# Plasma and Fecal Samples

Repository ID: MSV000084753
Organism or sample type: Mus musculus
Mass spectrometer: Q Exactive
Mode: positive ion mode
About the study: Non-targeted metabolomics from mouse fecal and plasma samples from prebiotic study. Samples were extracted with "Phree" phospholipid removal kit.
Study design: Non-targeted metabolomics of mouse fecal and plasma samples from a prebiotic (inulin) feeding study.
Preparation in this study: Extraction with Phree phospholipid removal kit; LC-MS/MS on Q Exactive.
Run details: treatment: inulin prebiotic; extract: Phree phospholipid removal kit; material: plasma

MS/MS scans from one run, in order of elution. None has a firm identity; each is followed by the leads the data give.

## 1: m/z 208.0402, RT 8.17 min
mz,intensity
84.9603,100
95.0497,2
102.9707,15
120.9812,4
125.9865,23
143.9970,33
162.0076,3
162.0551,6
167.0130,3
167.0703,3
Reads as inorganic or metal-containing ion. Estimated probability 0.80.

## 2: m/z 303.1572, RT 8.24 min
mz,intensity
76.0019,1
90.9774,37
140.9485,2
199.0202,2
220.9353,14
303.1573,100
Best ion formula, uncertain: C16H24NaO4+.

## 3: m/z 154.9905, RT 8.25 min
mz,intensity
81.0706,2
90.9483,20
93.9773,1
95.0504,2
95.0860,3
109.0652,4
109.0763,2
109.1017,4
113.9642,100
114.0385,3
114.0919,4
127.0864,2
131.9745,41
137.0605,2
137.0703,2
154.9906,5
Likely iron adduct ion: FeC4H7N2O+. Estimated probability 0.92.

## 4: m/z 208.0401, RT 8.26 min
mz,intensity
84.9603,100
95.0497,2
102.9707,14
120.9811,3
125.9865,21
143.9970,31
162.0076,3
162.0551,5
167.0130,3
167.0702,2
Reads as inorganic or metal-containing ion. Estimated probability 0.80.

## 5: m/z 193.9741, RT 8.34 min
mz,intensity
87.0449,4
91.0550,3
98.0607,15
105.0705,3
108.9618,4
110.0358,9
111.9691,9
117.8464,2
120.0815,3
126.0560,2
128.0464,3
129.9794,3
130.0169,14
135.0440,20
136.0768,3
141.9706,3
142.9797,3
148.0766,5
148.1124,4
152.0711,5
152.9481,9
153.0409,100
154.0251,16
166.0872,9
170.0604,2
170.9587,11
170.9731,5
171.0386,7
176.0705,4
Formula: undetermined. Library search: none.

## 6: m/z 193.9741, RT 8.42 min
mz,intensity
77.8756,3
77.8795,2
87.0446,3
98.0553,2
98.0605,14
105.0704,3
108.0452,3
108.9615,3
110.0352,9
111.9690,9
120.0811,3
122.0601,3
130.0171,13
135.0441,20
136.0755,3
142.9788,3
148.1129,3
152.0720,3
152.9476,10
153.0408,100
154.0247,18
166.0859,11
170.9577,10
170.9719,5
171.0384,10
Formula: undetermined. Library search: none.

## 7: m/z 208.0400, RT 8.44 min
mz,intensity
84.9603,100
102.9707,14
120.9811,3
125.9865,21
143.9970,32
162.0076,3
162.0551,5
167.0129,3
Likely calcium adduct ion: CaC7H10N3O2+. Estimated probability 0.80.

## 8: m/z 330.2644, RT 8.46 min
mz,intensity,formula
79.0549,18,C6H7+
81.0706,44,C6H9+
83.0499,9,C5H7O+
83.0862,10,C6H11+
90.9773,100,
91.0549,8,C7H7+
93.0706,27,C7H9+
95.0498,7,C6H7O+
95.0863,24,C7H11+
97.0654,9,C6H9O+
97.1017,11,C7H13+
99.0809,7,C6H11O+
105.0704,10,C8H9+
107.0860,19,C8H11+
109.1017,15,C8H13+
111.0811,7,C7H11O+
119.0858,10,C9H11+
121.1015,15,C9H13+
125.0964,10,C8H13O+
131.0860,8,C10H11+ (C8H25NO4 lost)
133.1017,20,C10H13+ (C8H23NO4 lost)
135.1173,18,C10H15+ (C8H21NO4 lost)
139.1119,33,C9H15O+ (C9H21NO3 lost)
147.1167,9,C11H15+ (C7H21NO4 lost)
149.1328,21,C11H17+ (C7H19NO4 lost)
151.1123,9,C10H15O+ (C8H21NO3 lost)
159.1168,15,C12H15+ (C6H21NO4 lost)
161.1328,10,C12H17+ (C6H19NO4 lost)
177.1276,10,C12H17O+ (C6H19NO3 lost)
189.1125,8,C9H17O4+ (C9H19N lost)
195.1380,35,
220.9348,55,
259.2071,6,C18H27O+ (H9NO3 lost)
277.2164,50,C18H29O2+ (2 H2O + NH3 lost)
288.9222,9,
295.2268,43,C18H31O3+ (H2O + NH3 lost)
Ion C18H36NO4+, likely [M+NH4]+ of C18H32O4; structure open. Estimated probability 0.96.
